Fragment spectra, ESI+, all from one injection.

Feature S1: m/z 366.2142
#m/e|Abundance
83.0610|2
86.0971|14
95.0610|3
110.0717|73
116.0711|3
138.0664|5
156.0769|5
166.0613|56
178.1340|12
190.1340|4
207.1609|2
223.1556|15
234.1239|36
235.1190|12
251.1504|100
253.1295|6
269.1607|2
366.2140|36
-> Tentatively CC(C)CC(N)C(=O)NC(Cc1cnc[nH]1)C(=O)N1CCCC1C(=O)O or a related isomer (C17H27N5O4, [M+H]+). CE 30.
Candidates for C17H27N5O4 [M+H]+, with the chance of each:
- CC(C)CC(N)C(=O)NC(Cc1cnc[nH]1)C(=O)N1CCCC1C(=O)O, p=39%
- CCC(C)C(N)C(=O)NC(Cc1cnc[nH]1)C(=O)N1CCCC1C(=O)O, p=17%
- none of these, p=44%
Peak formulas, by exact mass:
- 86.0971 C5H12N+
- 110.0717 C5H8N3+
- 138.0664 C6H8N3O+
- 156.0769 C6H10N3O2+
- 166.0613 C7H8N3O2+
- 178.1340 C10H16N3+
- 190.1340 C11H16N3+
- 223.1556 C11H19N4O+
- 234.1239 C12H16N3O2+
- 235.1190 C11H15N4O2+
- 251.1504 C12H19N4O2+
- 253.1295 C11H17N4O3+
- 366.2140 C17H28N5O4+ (precursor)

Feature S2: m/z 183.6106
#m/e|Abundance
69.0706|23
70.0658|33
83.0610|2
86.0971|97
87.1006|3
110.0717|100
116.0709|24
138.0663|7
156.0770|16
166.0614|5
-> No formula scored well. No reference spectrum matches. CE 30.

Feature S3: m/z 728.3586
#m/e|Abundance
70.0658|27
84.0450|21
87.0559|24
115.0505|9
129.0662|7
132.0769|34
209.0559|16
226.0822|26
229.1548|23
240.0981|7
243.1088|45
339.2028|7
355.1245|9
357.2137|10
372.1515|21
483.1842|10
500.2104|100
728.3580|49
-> Ion C30H50N9O12+, likely [M+H]+ of C30H49N9O12; structure open. CE 30.
Peak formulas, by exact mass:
- 70.0658 C4H8N+
- 84.0450 C4H6NO+
- 87.0559 C3H7N2O+
- 115.0505 C4H7N2O2+
- 129.0662 C5H9N2O2+
- 132.0769 C4H10N3O2+
- 209.0559 C9H9N2O4+
- 226.0822 C9H12N3O4+
- 229.1548 C11H21N2O3+
- 240.0981 C10H14N3O4+
- 243.1088 C9H15N4O4+
- 339.2028 C16H27N4O4+
- 357.2137 C16H29N4O5+
- 483.1842 C19H27N6O9+
- 500.2104 C19H30N7O9+
- 728.3580 C30H50N9O12+ (precursor)

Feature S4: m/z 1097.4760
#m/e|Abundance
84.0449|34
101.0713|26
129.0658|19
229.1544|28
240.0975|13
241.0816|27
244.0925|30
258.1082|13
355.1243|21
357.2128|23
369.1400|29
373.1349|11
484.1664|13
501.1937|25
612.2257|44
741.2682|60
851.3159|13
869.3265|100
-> By mass alone: 129.0658 C5H9N2O2+, 101.0713 C4H9N2O+, 84.0449 C4H6NO+. No formula scored well. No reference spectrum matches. CE 30.

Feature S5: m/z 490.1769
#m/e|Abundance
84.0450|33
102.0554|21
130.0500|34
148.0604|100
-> Probably not a sample metabolite as such: magnesium adduct ion, MgC17H30N4O11+. CE 30.

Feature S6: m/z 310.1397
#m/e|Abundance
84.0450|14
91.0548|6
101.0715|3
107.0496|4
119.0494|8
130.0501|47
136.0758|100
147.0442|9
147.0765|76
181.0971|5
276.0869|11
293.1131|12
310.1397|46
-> Likely tyrosylglutamine, NC(=O)CCC(NC(=O)C(N)Cc1ccc(O)cc1)C(=O)O or a close isomer (C14H19N3O5, [M+H]+). Likely class: Carboxylic acids and derivatives. CE 30.
Candidates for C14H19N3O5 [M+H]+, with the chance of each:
- tyrosylglutamine, NC(=O)CCC(NC(=O)C(N)Cc1ccc(O)cc1)C(=O)O, p=77%
- none of these, p=23%
Peak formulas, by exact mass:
- 84.0450 C4H6NO+
- 91.0548 C7H7+
- 119.0494 C8H7O+
- 130.0501 C5H8NO3+
- 136.0758 C8H10NO+
- 147.0442 C9H7O2+
- 147.0765 C5H11N2O3+
- 181.0971 C9H13N2O2+
- 293.1131 C14H17N2O5+ loss of NH3
- 310.1397 C14H20N3O5+ (precursor)

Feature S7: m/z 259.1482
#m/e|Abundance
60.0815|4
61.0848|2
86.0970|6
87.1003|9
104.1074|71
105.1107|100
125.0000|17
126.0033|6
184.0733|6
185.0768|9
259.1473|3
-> Composition C11H20N3O4+; not identified further. The selected precursor is its M+1 isotope peak. CE 30.

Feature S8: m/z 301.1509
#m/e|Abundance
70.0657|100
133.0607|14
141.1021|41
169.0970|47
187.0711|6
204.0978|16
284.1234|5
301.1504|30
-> Tentatively Pro-Ala-Asn, CC(NC(=O)C1CCCN1)C(=O)NC(CC(N)=O)C(=O)O or a related isomer (C12H20N4O5, [M+H]+). Likely class: Peptidomimetics. CE 30.
Candidates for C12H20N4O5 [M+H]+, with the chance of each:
- Pro-Ala-Asn, CC(NC(=O)C1CCCN1)C(=O)NC(CC(N)=O)C(=O)O, p=51%
- none of these, p=49%
Peak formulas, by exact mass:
- 70.0657 C4H8N+
- 133.0607 C4H9N2O3+
- 141.1021 C7H13N2O+
- 169.0970 C8H13N2O2+
- 187.0711 C7H11N2O4+
- 204.0978 C7H14N3O4+ loss of C5H7NO
- 284.1234 C12H18N3O5+ loss of NH3
- 301.1504 C12H21N4O5+ (precursor)

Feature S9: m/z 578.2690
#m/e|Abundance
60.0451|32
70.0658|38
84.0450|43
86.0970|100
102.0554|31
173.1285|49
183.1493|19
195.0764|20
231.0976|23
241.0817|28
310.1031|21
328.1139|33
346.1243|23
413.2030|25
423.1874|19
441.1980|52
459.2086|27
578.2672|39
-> Ion C23H40N5O12+, likely [M+H]+ of C23H39N5O12; structure open. CE 30.
Candidates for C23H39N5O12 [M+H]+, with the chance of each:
- CCC(C)C(NC(=O)C(CO)NC(=O)C(CCC(=O)O)NC(=O)C(N)CCC(=O)O)C(=O)NC(C(=O)O)C(C)O (in silico), p=10%
- none of these, p=90%
Peak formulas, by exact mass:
- 60.0451 C2H6NO+
- 70.0658 C4H8N+
- 84.0450 C4H6NO+
- 86.0970 C5H12N+
- 102.0554 C4H8NO2+
- 173.1285 C8H17N2O2+
- 183.1493 C10H19N2O+
- 195.0764 C9H11N2O3+
- 231.0976 C9H15N2O5+
- 241.0817 C10H13N2O5+
- 310.1031 C13H16N3O6+
- 328.1139 C13H18N3O7+
- 346.1243 C13H20N3O8+
- 423.1874 C18H31O11+
- 459.2086 C19H31N4O9+
- 578.2672 C23H40N5O12+ (precursor)

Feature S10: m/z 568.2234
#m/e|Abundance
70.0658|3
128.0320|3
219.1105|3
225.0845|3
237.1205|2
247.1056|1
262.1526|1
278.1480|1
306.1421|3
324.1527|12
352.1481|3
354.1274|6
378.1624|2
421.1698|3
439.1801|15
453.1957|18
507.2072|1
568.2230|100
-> Ion C22H35N5NaO11+, likely [M+Na]+ of C22H35N5O11; structure open. Likely class: Polypeptides. CE 30.
Candidates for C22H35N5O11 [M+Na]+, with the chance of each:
- CC(C)C(NC(=O)C(N)CC(=O)O)C(=O)N1CCCC1C(=O)NC(CO)C(=O)NC(CCC(=O)O)C(=O)O (in silico), p=12%
- none of these, p=88%
Peak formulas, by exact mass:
- 70.0658 C4H8N+
- 128.0320 C3H7NNaO3+
- 219.1105 C10H16N2NaO2+
- 225.0845 C8H14N2NaO4+
- 247.1056 C11H16N2NaO3+
- 262.1526 C12H21N3NaO2+
- 278.1480 C12H21N3NaO3+
- 324.1527 C13H23N3NaO5+
- 352.1481 C14H23N3NaO6+
- 354.1274 C13H21N3NaO7+
- 378.1624 C13H24N5O8+
- 439.1801 C17H28N4NaO8+
- 453.1957 C18H30N4NaO8+
- 507.2072 C21H32N4NaO9+ loss of CH3NO2
- 568.2230 C22H35N5NaO11+ (precursor)

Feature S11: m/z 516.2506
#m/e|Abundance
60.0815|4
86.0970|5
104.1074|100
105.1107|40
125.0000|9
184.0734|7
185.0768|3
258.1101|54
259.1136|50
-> By mass alone: 104.1074 C5H14NO+, 86.0970 C5H12N+. Candidate ion formulas, none certain: C25H39N3NaO5S+ (77% of fragment height). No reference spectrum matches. CE 30.

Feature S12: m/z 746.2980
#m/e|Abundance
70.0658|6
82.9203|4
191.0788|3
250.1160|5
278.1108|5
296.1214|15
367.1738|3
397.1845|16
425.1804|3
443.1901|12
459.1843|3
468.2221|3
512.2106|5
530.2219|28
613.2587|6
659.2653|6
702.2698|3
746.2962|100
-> Ion C31H45N7NaO13+, likely [M+Na]+ of C31H45N7O13; structure open. Another ion of the same compound would help confirm this. CE 30.
Peak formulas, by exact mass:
- 70.0658 C4H8N+
- 191.0788 C8H12N2NaO2+
- 250.1160 C10H17N3NaO3+
- 278.1108 C11H17N3NaO4+
- 296.1214 C11H19N3NaO5+
- 659.2653 C28H40N6NaO11+ loss of C3H5NO2
- 702.2698 C29H41N7NaO12+ loss of C2H4O
- 746.2962 C31H45N7NaO13+ (precursor)

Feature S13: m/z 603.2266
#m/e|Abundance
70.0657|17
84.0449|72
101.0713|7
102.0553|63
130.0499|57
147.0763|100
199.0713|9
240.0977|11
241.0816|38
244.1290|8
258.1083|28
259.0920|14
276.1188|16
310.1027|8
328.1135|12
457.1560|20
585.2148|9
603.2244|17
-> Ion C23H35N6O13+, likely [M+H]+ of C23H34N6O13; structure open. CE 30.
Peak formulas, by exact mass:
- 70.0657 C4H8N+
- 84.0449 C4H6NO+
- 101.0713 C4H9N2O+
- 102.0553 C4H8NO2+
- 130.0499 C5H8NO3+
- 147.0763 C5H11N2O3+
- 199.0713 C8H11N2O4+
- 240.0977 C10H14N3O4+
- 241.0816 C10H13N2O5+
- 244.1290 C10H18N3O4+
- 258.1083 C10H16N3O5+
- 259.0920 C10H15N2O6+
- 276.1188 C10H18N3O6+
- 328.1135 C13H18N3O7+
- 457.1560 C18H25N4O10+
- 585.2148 C23H33N6O12+ loss of H2O
- 603.2244 C23H35N6O13+ (precursor)

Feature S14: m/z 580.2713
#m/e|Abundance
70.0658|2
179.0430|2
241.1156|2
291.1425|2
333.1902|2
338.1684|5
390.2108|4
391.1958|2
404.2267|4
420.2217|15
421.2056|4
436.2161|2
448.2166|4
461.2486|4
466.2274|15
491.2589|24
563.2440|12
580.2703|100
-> Tentatively CC(C)CC(NC(=O)C(N)CO)C(=O)N1CCCC1C(=O)NC(CCC(N)=O)C(=O)NC(CC(N)=O)C(=O)O or a related isomer (C23H39N7O9, [M+Na]+). Likely class: Polypeptides. CE 30.
Candidates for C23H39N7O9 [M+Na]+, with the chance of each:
- CC(C)CC(NC(=O)C(N)CO)C(=O)N1CCCC1C(=O)NC(CCC(N)=O)C(=O)NC(CC(N)=O)C(=O)O, p=23%
- none of these, p=77%
Peak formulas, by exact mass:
- 70.0658 C4H8N+
- 179.0430 C6H8N2NaO3+
- 241.1156 C9H18N2NaO4+
- 338.1684 C14H25N3NaO5+
- 466.2274 C19H33N5NaO7+
- 491.2589 C21H36N6NaO6+ loss of C2H3NO3
- 563.2440 C23H36N6NaO9+ loss of NH3
- 580.2703 C23H39N7NaO9+ (precursor)

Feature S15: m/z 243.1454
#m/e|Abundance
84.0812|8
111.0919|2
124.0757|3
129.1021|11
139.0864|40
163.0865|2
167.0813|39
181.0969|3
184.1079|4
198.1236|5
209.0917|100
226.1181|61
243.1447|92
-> Composition C10H19N4O3+; not identified further. Likely class: Carboxylic acids and derivatives. CE 30.
Candidates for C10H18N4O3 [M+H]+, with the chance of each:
- 2-amino-N-(2-oxoazepan-3-yl)butanediamide, NC(=O)CC(N)C(=O)NC1CCCCNC1=O, p=29%
- 2-[5-(4-aminobutyl)-3,6-dioxopiperazin-2-yl]acetamide, NCCCCC1NC(=O)C(CC(N)=O)NC1=O (in silico), p=3%
- none of these, p=68%
Peak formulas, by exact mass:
- 84.0812 C5H10N+
- 129.1021 C6H13N2O+
- 139.0864 C7H11N2O+
- 167.0813 C8H11N2O2+ loss of C2H8N2O
- 198.1236 C9H16N3O2+ loss of CH3NO
- 226.1181 C10H16N3O3+ loss of NH3
- 243.1447 C10H19N4O3+ (precursor)

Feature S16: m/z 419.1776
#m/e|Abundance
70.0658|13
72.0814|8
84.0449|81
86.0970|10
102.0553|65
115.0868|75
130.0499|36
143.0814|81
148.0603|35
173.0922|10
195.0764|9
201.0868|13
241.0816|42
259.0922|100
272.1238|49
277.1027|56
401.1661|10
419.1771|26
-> Neutral losses: H2O to 401.1661. Candidate ion formulas, none certain: C16H27N4O9+ (91% of fragment height). If right, neutral C16H26N4O9, [M+H]+. Under C16H27N4O9+: peaks explained: 401.1661 C16H25N4O8+, 277.1027 C10H17N2O7+, 272.1238 C11H18N3O5+, 259.0922 C10H15N2O6+, 241.0816 C10H13N2O5+, 201.0868 C8H13N2O4+, 195.0764 C9H11N2O3+, 173.0922 C7H13N2O3+, 148.0603 C5H10NO4+, 143.0814 C6H11N2O2+, 130.0499 C5H8NO3+, 115.0868 C5H11N2O+, 102.0553 C4H8NO2+, 86.0970 C5H12N+, 84.0449 C4H6NO+, 72.0814 C4H10N+, 70.0658 C4H8N+. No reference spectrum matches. CE 30.

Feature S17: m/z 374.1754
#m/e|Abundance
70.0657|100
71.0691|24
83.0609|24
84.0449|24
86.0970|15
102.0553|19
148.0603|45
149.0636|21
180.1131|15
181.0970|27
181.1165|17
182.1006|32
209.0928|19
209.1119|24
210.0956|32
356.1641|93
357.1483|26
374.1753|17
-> Ion C15H25N4O7+, likely [M+H]+ of C15H24N4O7; structure open. The selected precursor is its M+1 isotope peak. CE 30.

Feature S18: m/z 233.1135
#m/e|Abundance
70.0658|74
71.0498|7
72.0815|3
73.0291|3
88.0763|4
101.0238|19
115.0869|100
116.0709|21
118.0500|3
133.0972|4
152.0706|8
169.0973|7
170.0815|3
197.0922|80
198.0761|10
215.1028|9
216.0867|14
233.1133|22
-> Likely N2-Succinyl-ornithine, NCCCC(NC(=O)CCC(=O)O)C(=O)O (C9H16N2O5, [M+H]+). Likely class: Carboxylic acids and derivatives. CE 30.
Candidates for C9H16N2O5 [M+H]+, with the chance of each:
- N2-Succinyl-ornithine, NCCCC(NC(=O)CCC(=O)O)C(=O)O, p=73%
- none of these, p=27%
Peak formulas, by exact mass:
- 70.0658 C4H8N+
- 71.0498 C4H7O+
- 88.0763 C4H10NO+
- 101.0238 C4H5O3+ (*C(=O)CCC(=O)O)
- 115.0869 C5H11N2O+
- 116.0709 C5H10NO2+ (*C(CCCN)C(=O)O)
- 133.0972 C5H13N2O2+ (*NC(CCCN)C(=O)O)
- 152.0706 C8H10NO2+ loss of CH7NO3
- 169.0973 C8H13N2O2+ loss of CH2O2 + H2O
- 197.0922 C9H13N2O3+ loss of 2 H2O
- 198.0761 C9H12NO4+ loss of H2O + NH3
- 215.1028 C9H15N2O4+ loss of H2O
- 216.0867 C9H14NO5+ loss of NH3
- 233.1133 C9H17N2O5+ (precursor)

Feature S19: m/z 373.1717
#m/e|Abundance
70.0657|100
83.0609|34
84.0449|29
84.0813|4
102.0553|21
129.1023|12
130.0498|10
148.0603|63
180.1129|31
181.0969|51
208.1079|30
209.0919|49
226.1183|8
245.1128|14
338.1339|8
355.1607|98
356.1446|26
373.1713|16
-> Tentatively Gln-Pro-Glu, NC(=O)CCC(N)C(=O)N1CCCC1C(=O)NC(CCC(=O)O)C(=O)O or a related isomer (C15H24N4O7, [M+H]+). CE 30.
Candidates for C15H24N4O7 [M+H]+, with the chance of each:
- Gln-Pro-Glu, NC(=O)CCC(N)C(=O)N1CCCC1C(=O)NC(CCC(=O)O)C(=O)O, p=37%
- none of these, p=63%
Peak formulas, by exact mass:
- 70.0657 C4H8N+
- 83.0609 C4H7N2+
- 84.0449 C4H6NO+
- 84.0813 C5H10N+
- 102.0553 C4H8NO2+
- 129.1023 C6H13N2O+
- 130.0498 C5H8NO3+
- 148.0603 C5H10NO4+
- 180.1129 C9H14N3O+
- 181.0969 C9H13N2O2+
- 208.1079 C10H14N3O2+
- 209.0919 C10H13N2O3+
- 226.1183 C10H16N3O3+
- 245.1128 C10H17N2O5+
- 355.1607 C15H23N4O6+ loss of H2O
- 356.1446 C15H22N3O7+ loss of NH3
- 373.1713 C15H25N4O7+ (precursor)

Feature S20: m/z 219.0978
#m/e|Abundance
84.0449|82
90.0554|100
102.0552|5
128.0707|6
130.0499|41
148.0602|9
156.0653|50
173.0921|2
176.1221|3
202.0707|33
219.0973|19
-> Likely gamma-glutamyl-beta-alanine, NC(CCC(=O)NCCC(=O)O)C(=O)O (C8H14N2O5, [M+H]+). Likely class: Carboxylic acids and derivatives. CE 30.
Candidates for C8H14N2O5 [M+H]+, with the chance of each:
- gamma-glutamyl-beta-alanine, NC(CCC(=O)NCCC(=O)O)C(=O)O, p=77%
- CC(NC(=O)CCC(N)C(=O)O)C(=O)O, p=4%
- none of these, p=19%
Peak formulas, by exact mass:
- 84.0449 C4H6NO+
- 90.0554 C3H8NO2+
- 102.0552 C4H8NO2+ (*CCC(N)C(=O)O)
- 128.0707 C6H10NO2+ loss of C2H5NO3
- 130.0499 C5H8NO3+ loss of C3H7NO2
- 148.0602 C5H10NO4+ loss of C3H5NO
- 156.0653 C7H10NO3+ loss of CH5NO2
- 202.0707 C8H12NO5+ loss of NH3
- 219.0973 C8H15N2O5+ (precursor)

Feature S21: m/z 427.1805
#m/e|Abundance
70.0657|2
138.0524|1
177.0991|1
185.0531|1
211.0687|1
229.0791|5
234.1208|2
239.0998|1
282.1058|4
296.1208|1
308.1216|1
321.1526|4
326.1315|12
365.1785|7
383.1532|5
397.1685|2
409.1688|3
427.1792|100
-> Ion C16H28N4NaO8+, likely [M+Na]+ of C16H28N4O8; structure open. Likely class: Polypeptides. Another ion of the same compound would help confirm this. CE 30.
Peak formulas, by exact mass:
- 70.0657 C4H8N+
- 138.0524 C5H9NNaO2+
- 185.0531 C5H10N2NaO4+
- 211.0687 C7H12N2NaO4+
- 229.0791 C7H14N2NaO5+
- 234.1208 C10H17N3NaO2+
- 239.0998 C9H16N2NaO4+
- 282.1058 C10H17N3NaO5+
- 308.1216 C12H19N3NaO5+
- 321.1526 C12H26NaO8+
- 383.1532 C14H24N4NaO7+ loss of C2H4O
- 409.1688 C16H26N4NaO7+ loss of H2O
- 427.1792 C16H28N4NaO8+ (precursor)

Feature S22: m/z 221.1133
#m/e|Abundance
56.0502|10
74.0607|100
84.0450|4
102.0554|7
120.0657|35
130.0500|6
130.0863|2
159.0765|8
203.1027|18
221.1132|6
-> Tentatively threonyl-threonine, CC(O)C(N)C(=O)NC(C(=O)O)C(C)O or a related isomer (C8H16N2O5, [M+H]+). Likely class: Carboxylic acids and derivatives. CE 30.
Candidates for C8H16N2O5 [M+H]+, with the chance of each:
- threonyl-threonine, CC(O)C(N)C(=O)NC(C(=O)O)C(C)O, p=67%
- CC(O)C(N)C(=O)OC(C)C(N)C(=O)O, p=3%
- none of these, p=30%
Peak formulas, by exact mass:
- 56.0502 C3H6N+
- 74.0607 C3H8NO+
- 102.0554 C4H8NO2+
- 120.0657 C4H10NO3+
- 130.0500 C5H8NO3+ loss of C3H9NO2
- 159.0765 C6H11N2O3+ loss of C2H6O2
- 203.1027 C8H15N2O4+ loss of H2O
- 221.1132 C8H17N2O5+ (precursor)

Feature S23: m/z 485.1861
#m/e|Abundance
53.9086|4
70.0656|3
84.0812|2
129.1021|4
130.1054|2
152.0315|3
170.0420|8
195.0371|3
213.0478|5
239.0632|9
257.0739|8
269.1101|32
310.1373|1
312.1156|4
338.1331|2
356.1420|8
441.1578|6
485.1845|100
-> Tentative composition C18H30N4NaO10+. CE 30.
Peak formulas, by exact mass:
- 70.0656 C4H8N+
- 84.0812 C5H10N+
- 129.1021 C6H13N2O+
- 152.0315 C5H7NNaO3+
- 170.0420 C5H9NNaO4+
- 213.0478 C6H10N2NaO5+
- 310.1373 C12H21N3NaO5+
- 338.1331 C13H21N3NaO6+
- 485.1845 C18H30N4NaO10+ (precursor)

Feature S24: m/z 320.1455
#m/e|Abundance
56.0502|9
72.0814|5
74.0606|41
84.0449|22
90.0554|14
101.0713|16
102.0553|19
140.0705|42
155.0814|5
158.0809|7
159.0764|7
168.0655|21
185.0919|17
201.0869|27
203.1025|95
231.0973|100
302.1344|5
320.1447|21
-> Tentatively Thr-Glu-Ala, CC(NC(=O)C(CCC(=O)O)NC(=O)C(N)C(C)O)C(=O)O or a related isomer (C12H21N3O7, [M+H]+). CE 30.
Candidates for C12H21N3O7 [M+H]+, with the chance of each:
- Thr-Glu-Ala, CC(NC(=O)C(CCC(=O)O)NC(=O)C(N)C(C)O)C(=O)O, p=40%
- none of these, p=60%
Peak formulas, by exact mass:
- 56.0502 C3H6N+
- 72.0814 C4H10N+
- 74.0606 C3H8NO+
- 84.0449 C4H6NO+
- 90.0554 C3H8NO2+
- 101.0713 C4H9N2O+
- 102.0553 C4H8NO2+
- 140.0705 C7H10NO2+
- 155.0814 C7H11N2O2+
- 158.0809 C7H12NO3+
- 159.0764 C6H11N2O3+
- 168.0655 C8H10NO3+
- 185.0919 C8H13N2O3+
- 201.0869 C8H13N2O4+
- 203.1025 C8H15N2O4+
- 231.0973 C9H15N2O5+ loss of C3H7NO2
- 302.1344 C12H20N3O6+ loss of H2O
- 320.1447 C12H22N3O7+ (precursor)

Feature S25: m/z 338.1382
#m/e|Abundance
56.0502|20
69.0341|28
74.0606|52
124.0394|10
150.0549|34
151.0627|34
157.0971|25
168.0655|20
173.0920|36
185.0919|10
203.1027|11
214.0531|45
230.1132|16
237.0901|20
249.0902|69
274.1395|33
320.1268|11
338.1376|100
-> Ion C12H24N3O6S+, likely [M+H]+ of C12H23N3O6S; structure open. CE 30.
Candidates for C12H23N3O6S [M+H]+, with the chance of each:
- CC(NC(=O)C(CCS(C)=O)NC(=O)C(N)C(C)O)C(=O)O (in silico), p=8%
- CC(NC(=O)C(NC(=O)C(N)CCS(C)=O)C(C)O)C(=O)O (in silico), p=3%
- none of these, p=89%
Peak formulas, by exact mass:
- 56.0502 C3H6N+
- 69.0341 C4H5O+
- 74.0606 C3H8NO+
- 124.0394 C6H6NO2+
- 150.0549 C8H8NO2+
- 151.0627 C8H9NO2+•
- 157.0971 C7H13N2O2+
- 168.0655 C8H10NO3+
- 173.0920 C7H13N2O3+
- 185.0919 C8H13N2O3+
- 203.1027 C8H15N2O4+
- 214.0531 C9H12NO3S+
- 230.1132 C9H16N3O4+
- 237.0901 C8H17N2O4S+
- 249.0902 C9H17N2O4S+ loss of C3H7NO2
- 274.1395 C11H20N3O5+ loss of CH4OS
- 320.1268 C12H22N3O5S+ loss of H2O
- 338.1376 C12H24N3O6S+ (precursor)
